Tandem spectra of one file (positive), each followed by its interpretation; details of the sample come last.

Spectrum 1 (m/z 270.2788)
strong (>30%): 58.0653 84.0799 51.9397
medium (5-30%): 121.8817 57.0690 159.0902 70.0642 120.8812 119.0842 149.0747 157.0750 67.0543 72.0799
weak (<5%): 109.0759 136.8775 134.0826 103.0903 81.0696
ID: Best ion formula, uncertain: C17H36NO+. Estimated probability 0.79. Observed at 14.6 min.
Fragment ions: 57.0690: C4H9+ | 58.0653: C3H8N+ | 67.0543: C5H7+ | 70.0642: C4H8N+ | 72.0799: C4H10N+ | 84.0799: C5H10N+

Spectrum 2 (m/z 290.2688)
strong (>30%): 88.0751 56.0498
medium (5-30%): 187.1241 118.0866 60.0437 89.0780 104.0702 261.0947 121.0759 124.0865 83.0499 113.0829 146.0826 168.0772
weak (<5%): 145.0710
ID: Best ion formula, uncertain: C16H36NO3+. Estimated probability 0.81. Observed at 14.3 min.
Fragment ions: 56.0498: C3H6N+ | 60.0437: C2H6NO+ | 83.0499: C5H7O+ | 88.0751: C4H10NO+ | 104.0702: C4H10NO2+ | 118.0866: C5H12NO2+
Candidates, with the chance of each: 16-hydroxypalmitic acid, O=C(O)CCCCCCCCCCCCCCCO as [M+NH4]+ 24% | hexadecaneperoxoic acid, CCCCCCCCCCCCCCCC(=O)OO as [M+NH4]+ 10% | N,N-bis(2-hydroxyethyl)dodecan-1-amine oxide, CCCCCCCCCCCC[N+]([O-])(CCO)CCO as [M+H]+ 4% | something else 62%

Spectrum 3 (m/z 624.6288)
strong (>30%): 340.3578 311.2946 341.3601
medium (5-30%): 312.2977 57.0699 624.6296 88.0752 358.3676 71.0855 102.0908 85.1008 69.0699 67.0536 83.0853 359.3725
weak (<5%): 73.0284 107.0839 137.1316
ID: Tentatively 2-[2-hydroxyethyl(octadecyl)amino]ethyl octadecanoate, CCCCCCCCCCCCCCCCCCN(CCO)CCOC(=O)CCCCCCCCCCCCCCCCC or a related isomer (C40H81NO3, [M+H]+). Likely class: Fatty Acyls. Estimated probability 0.68. Observed at 14.4 min.
Fragment ions: 57.0699: C4H9+ | 67.0536: C5H7+ | 69.0699: C5H9+ | 71.0855: C5H11+ | 73.0284: C3H5O2+ | 83.0853: C6H11+ | 85.1008: C6H13+ | 88.0752: C4H10NO+ | 102.0908: C5H12NO+ | 137.1316: C10H17+ | 311.2946: C20H39O2+ | 340.3578: C22H46NO+ | 358.3676: C22H48NO2+ | 624.6296: C40H82NO3+ precursor
Candidates for C40H81NO3 [M+H]+, with the chance of each: 2-[2-hydroxyethyl(octadecyl)amino]ethyl octadecanoate, CCCCCCCCCCCCCCCCCCN(CCO)CCOC(=O)CCCCCCCCCCCCCCCCC 68% | something else 32%

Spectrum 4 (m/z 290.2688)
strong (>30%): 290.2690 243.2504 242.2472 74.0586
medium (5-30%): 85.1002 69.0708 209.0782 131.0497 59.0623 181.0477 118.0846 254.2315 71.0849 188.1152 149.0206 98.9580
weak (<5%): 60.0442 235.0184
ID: Composition C16H36NO3+; not identified further. This scan alone may not settle the call. Observed at 14.3 min.

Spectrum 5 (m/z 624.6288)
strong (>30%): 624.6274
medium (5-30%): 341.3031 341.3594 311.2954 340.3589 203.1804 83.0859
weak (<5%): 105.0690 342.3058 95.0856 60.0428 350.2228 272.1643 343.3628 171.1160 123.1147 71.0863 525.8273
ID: Best ion formula, uncertain: C40H82NO3+. Observed at 14.6 min.

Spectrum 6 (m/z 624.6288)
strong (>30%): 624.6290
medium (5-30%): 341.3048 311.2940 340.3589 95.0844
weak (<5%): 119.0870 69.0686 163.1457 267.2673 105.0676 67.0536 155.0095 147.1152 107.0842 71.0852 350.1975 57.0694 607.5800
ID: Best ion formula, uncertain: C40H82NO3+. Estimated probability 0.79. Observed at 14.5 min.
Fragment ions: 57.0694: C4H9+ | 67.0536: C5H7+ | 71.0852: C5H11+ | 267.2673: C18H35O+ | 311.2940: C20H39O2+ | 340.3589: C22H46NO+ | 341.3048: C21H41O3+ | 624.6290: C40H82NO3+ precursor

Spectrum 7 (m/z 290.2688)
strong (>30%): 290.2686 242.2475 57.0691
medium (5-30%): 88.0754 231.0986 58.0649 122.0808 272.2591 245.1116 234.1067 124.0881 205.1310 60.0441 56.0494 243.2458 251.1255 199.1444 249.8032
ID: Likely formula C16H35NO3 ([M+H]+, ion C16H36NO3+). Estimated probability 0.74. Observed at 14.4 min.
Fragment ions: 56.0494: C3H6N+ | 57.0691: C4H9+ | 58.0649: C3H8N+ | 60.0441: C2H6NO+ | 88.0754: C4H10NO+ | 122.0808: C4H12NO3+ | 242.2475: C15H32NO+ (loss of CH4O2) | 272.2591: C16H34NO2+ (loss of H2O) | 290.2686: C16H36NO3+ precursor

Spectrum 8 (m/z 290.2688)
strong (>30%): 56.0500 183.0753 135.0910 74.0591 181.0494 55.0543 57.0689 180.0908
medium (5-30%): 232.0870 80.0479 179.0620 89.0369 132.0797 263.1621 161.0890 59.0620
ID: Best ion formula, uncertain: C16H36NO3+. This scan alone may not settle the call. Observed at 14.3 min.

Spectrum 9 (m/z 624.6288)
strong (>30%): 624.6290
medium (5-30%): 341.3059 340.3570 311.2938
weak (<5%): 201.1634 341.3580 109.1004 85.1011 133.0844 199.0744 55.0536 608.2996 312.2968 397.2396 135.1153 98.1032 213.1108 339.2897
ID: Best ion formula, uncertain: C40H82NO3+. Estimated probability 0.90. Observed at 14.4 min.
Fragment ions: 55.0536: C4H7+ | 85.1011: C6H13+ | 109.1004: C8H13+ | 201.1634: C15H21+ | 311.2938: C20H39O2+ | 339.2897: C21H39O3+ | 340.3570: C22H46NO+ | 341.3059: C21H41O3+ | 624.6290: C40H82NO3+ precursor

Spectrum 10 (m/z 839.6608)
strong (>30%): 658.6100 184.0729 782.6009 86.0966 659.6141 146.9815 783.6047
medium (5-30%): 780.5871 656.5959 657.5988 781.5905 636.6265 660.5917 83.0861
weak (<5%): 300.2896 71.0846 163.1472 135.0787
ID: A weak lead: SM 41:1;O3, C46H93N2O7P, [M+Na]+. Estimated probability 0.57. Observed at 14.5 min.
Fragment ions: 83.0861: C6H11+ | 86.0966: C5H12N+ | 146.9815: C2H5NaO4P+ | 636.6265: C41H82NO3+ | 780.5871: C43H84NNaO7P+ (loss of C3H9N) | 782.6009: C43H86NNaO7P+ (loss of C3H7N)

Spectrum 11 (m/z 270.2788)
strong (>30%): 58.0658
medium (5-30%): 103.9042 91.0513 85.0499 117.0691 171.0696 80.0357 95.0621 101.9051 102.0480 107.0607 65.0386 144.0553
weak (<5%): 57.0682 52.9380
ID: Composition C17H36NO+; not identified further. This scan alone may not settle the call. Observed at 14.6 min.

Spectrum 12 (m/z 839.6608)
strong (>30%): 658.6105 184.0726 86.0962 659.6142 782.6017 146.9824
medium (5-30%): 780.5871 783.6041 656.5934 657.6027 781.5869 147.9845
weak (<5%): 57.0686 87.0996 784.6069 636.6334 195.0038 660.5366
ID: A weak lead: SM 41:1;O3, C46H93N2O7P, [M+Na]+. Estimated probability 0.57. Observed at 14.5 min.
Fragment ions: 86.0962: C5H12N+ | 146.9824: C2H5NaO4P+ | 656.5934: C41H79NNaO3+ | 780.5871: C43H84NNaO7P+ (loss of C3H9N) | 781.5869: C42H83N2NaO7P+ (loss of C4H10) | 782.6017: C43H86NNaO7P+ (loss of C3H7N)

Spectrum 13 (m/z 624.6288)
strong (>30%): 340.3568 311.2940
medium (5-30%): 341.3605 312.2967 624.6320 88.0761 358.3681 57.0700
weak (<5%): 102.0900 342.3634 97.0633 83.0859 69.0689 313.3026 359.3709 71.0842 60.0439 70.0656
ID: Likely 2-[2-hydroxyethyl(octadecyl)amino]ethyl octadecanoate, CCCCCCCCCCCCCCCCCCN(CCO)CCOC(=O)CCCCCCCCCCCCCCCCC or a close isomer (C40H81NO3, [M+H]+). Likely class: Fatty Acyls. Estimated probability 0.70. Observed at 14.3 min.
Fragment ions: 57.0700: C4H9+ | 88.0761: C4H10NO+ | 311.2940: C20H39O2+ | 340.3568: C22H46NO+ | 358.3681: C22H48NO2+ | 624.6320: C40H82NO3+ precursor
Candidates for C40H81NO3 [M+H]+, with the chance of each: 2-[2-hydroxyethyl(octadecyl)amino]ethyl octadecanoate, CCCCCCCCCCCCCCCCCCN(CCO)CCOC(=O)CCCCCCCCCCCCCCCCC 70% | something else 30%

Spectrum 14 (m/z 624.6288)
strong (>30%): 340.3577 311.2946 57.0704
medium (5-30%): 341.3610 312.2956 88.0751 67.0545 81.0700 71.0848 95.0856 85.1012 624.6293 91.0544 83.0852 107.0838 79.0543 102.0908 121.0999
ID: Tentatively 2-[2-hydroxyethyl(octadecyl)amino]ethyl octadecanoate, CCCCCCCCCCCCCCCCCCN(CCO)CCOC(=O)CCCCCCCCCCCCCCCCC or a related isomer (C40H81NO3, [M+H]+). Likely class: Fatty Acyls. Estimated probability 0.66. Observed at 14.5 min.
Fragment ions: 57.0704: C4H9+ | 67.0545: C5H7+ | 71.0848: C5H11+ | 79.0543: C6H7+ | 81.0700: C6H9+ | 83.0852: C6H11+ | 85.1012: C6H13+ | 88.0751: C4H10NO+ | 91.0544: C7H7+ | 95.0856: C7H11+ | 102.0908: C5H12NO+ | 311.2946: C20H39O2+ | 340.3577: C22H46NO+ | 624.6293: C40H82NO3+ precursor
Candidates for C40H81NO3 [M+H]+, with the chance of each: 2-[2-hydroxyethyl(octadecyl)amino]ethyl octadecanoate, CCCCCCCCCCCCCCCCCCN(CCO)CCOC(=O)CCCCCCCCCCCCCCCCC 66% | something else 34%

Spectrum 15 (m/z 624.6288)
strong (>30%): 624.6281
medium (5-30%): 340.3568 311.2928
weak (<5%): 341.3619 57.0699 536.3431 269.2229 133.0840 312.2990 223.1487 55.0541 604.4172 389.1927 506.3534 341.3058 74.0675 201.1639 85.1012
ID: Tentatively 2-[2-hydroxyethyl(octadecyl)amino]ethyl octadecanoate, CCCCCCCCCCCCCCCCCCN(CCO)CCOC(=O)CCCCCCCCCCCCCCCCC or a related isomer (C40H81NO3, [M+H]+). Likely class: Fatty Acyls. Estimated probability 0.65. Observed at 14.3 min.
Fragment ions: 55.0541: C4H7+ | 57.0699: C4H9+ | 85.1012: C6H13+ | 201.1639: C15H21+ | 311.2928: C20H39O2+ | 340.3568: C22H46NO+ | 341.3058: C21H41O3+ | 624.6281: C40H82NO3+ precursor
Candidates for C40H81NO3 [M+H]+, with the chance of each: 2-[2-hydroxyethyl(octadecyl)amino]ethyl octadecanoate, CCCCCCCCCCCCCCCCCCN(CCO)CCOC(=O)CCCCCCCCCCCCCCCCC 65% | something else 35%

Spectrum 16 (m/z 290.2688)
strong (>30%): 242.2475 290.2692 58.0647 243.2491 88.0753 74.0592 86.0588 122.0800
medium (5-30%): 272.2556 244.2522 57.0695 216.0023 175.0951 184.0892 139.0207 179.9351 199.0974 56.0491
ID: Likely formula C16H35NO3 ([M+H]+, ion C16H36NO3+). Observed at 14.3 min.

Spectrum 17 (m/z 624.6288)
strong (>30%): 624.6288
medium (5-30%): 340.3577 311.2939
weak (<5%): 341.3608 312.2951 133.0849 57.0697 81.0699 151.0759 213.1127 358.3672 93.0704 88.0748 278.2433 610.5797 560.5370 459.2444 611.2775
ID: Tentatively 2-[2-hydroxyethyl(octadecyl)amino]ethyl octadecanoate, CCCCCCCCCCCCCCCCCCN(CCO)CCOC(=O)CCCCCCCCCCCCCCCCC or a related isomer (C40H81NO3, [M+H]+). Likely class: Fatty Acyls. Estimated probability 0.66. Observed at 14.3 min.
Fragment ions: 57.0697: C4H9+ | 81.0699: C6H9+ | 88.0748: C4H10NO+ | 93.0704: C7H9+ | 311.2939: C20H39O2+ | 340.3577: C22H46NO+ | 358.3672: C22H48NO2+ | 624.6288: C40H82NO3+ precursor
Candidates for C40H81NO3 [M+H]+, with the chance of each: 2-[2-hydroxyethyl(octadecyl)amino]ethyl octadecanoate, CCCCCCCCCCCCCCCCCCN(CCO)CCOC(=O)CCCCCCCCCCCCCCCCC 66% | something else 34%

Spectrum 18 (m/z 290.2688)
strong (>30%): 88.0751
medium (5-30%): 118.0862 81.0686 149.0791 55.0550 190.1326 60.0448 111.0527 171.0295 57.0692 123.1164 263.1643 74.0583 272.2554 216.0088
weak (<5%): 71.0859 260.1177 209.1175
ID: Best ion formula, uncertain: C16H36NO3+. Estimated probability 0.79. Observed at 14.3 min.
Fragment ions: 55.0550: C4H7+ | 57.0692: C4H9+ | 60.0448: C2H6NO+ | 71.0859: C5H11+ | 88.0751: C4H10NO+ | 118.0862: C5H12NO2+ | 123.1164: C9H15+
Candidates, with the chance of each: 2-[decyl-[2-(2-hydroxyethoxy)ethyl]amino]ethanol, CCCCCCCCCCN(CCO)CCOCCO as [M+H]+ 9% | 16-hydroxypalmitic acid, O=C(O)CCCCCCCCCCCCCCCO as [M+NH4]+ 7% | 1-[bis(2-hydroxyethyl)amino]dodecan-2-ol, CCCCCCCCCCC(O)CN(CCO)CCO as [M+H]+ 7% | something else 77%

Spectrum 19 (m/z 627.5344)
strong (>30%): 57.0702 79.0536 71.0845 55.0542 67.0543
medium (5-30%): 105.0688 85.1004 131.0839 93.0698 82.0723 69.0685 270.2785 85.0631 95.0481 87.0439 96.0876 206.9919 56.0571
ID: Best ion formula, uncertain: C41H71O4+. Estimated probability 0.60. Observed at 14.5 min.
Fragment ions: 55.0542: C4H7+ | 57.0702: C4H9+ | 67.0543: C5H7+ | 71.0845: C5H11+ | 79.0536: C6H7+ | 85.1004: C6H13+ | 87.0439: C4H7O2+ | 93.0698: C7H9+ | 95.0481: C6H7O+ | 105.0688: C8H9+

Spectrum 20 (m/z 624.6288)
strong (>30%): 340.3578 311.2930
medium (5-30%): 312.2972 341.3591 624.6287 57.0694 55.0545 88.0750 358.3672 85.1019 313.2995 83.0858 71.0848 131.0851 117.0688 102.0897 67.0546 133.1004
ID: Tentatively 2-[2-hydroxyethyl(octadecyl)amino]ethyl octadecanoate, CCCCCCCCCCCCCCCCCCN(CCO)CCOC(=O)CCCCCCCCCCCCCCCCC or a related isomer (C40H81NO3, [M+H]+). Likely class: Fatty Acyls. Estimated probability 0.67. Observed at 14.6 min.
Fragment ions: 55.0545: C4H7+ | 57.0694: C4H9+ | 67.0546: C5H7+ | 71.0848: C5H11+ | 83.0858: C6H11+ | 85.1019: C6H13+ | 88.0750: C4H10NO+ | 131.0851: C10H11+ | 133.1004: C10H13+ | 311.2930: C20H39O2+ | 340.3578: C22H46NO+ | 358.3672: C22H48NO2+ | 624.6287: C40H82NO3+ precursor
Candidates for C40H81NO3 [M+H]+, with the chance of each: 2-[2-hydroxyethyl(octadecyl)amino]ethyl octadecanoate, CCCCCCCCCCCCCCCCCCN(CCO)CCOC(=O)CCCCCCCCCCCCCCCCC 67% | something else 33%

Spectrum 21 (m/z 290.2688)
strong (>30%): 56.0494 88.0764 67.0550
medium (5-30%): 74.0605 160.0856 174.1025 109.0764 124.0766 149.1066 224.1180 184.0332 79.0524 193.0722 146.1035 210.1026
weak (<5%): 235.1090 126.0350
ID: Best ion formula, uncertain: C16H36NO3+. Estimated probability 0.89. Observed at 14.4 min.
Fragment ions: 56.0494: C3H6N+ | 67.0550: C5H7+ | 74.0605: C3H8NO+ | 88.0764: C4H10NO+
Candidates for C16H32O3 [M+NH4]+, with the chance of each: 16-hydroxypalmitic acid, O=C(O)CCCCCCCCCCCCCCCO 30% | Hexadecanoic acid, 8-hydroxy-, (S)-, CCCCCCCCC(O)CCCCCCC(=O)O 4% | something else 66%

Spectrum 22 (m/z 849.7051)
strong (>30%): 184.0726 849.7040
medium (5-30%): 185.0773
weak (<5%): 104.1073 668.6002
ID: Composition C47H98N2O8P+; not identified further. Likely class: Glycerophospholipids. This scan alone may not settle the call. Estimated probability 0.96. Observed at 14.5 min.

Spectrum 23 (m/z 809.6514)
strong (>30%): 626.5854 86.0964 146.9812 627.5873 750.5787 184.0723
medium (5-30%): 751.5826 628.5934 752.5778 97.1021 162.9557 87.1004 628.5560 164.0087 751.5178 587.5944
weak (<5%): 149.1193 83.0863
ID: Best ion formula, uncertain: C45H91N2NaO6P+. This ion alone may not settle the call. Estimated probability 0.66. Observed at 14.4 min.
Fragment ions: 83.0863: C6H11+ | 86.0964: C5H12N+ | 146.9812: C2H5NaO4P+ | 164.0087: C2H8NNaO4P+ | 750.5787: C42H82NNaO6P+ (loss of C3H9N)

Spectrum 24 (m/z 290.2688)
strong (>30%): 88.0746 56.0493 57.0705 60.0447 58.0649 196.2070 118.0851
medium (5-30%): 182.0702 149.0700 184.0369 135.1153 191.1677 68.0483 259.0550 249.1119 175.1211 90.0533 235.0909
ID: Best ion formula, uncertain: C16H36NO3+. Observed at 14.3 min.

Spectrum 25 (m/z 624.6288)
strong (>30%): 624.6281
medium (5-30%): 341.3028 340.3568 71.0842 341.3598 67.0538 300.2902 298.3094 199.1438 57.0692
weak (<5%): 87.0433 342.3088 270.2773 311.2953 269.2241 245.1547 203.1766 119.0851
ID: Best ion formula, uncertain: C40H82NO3+. Observed at 14.6 min.

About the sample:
Organism: Tunicata
Acquired on: 6545 Q-TOF LC/MS
Preparation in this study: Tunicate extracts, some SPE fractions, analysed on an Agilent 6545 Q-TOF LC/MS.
Material: tunicate
Method: Agilent 6545 Q-TOF LC/MS
Title: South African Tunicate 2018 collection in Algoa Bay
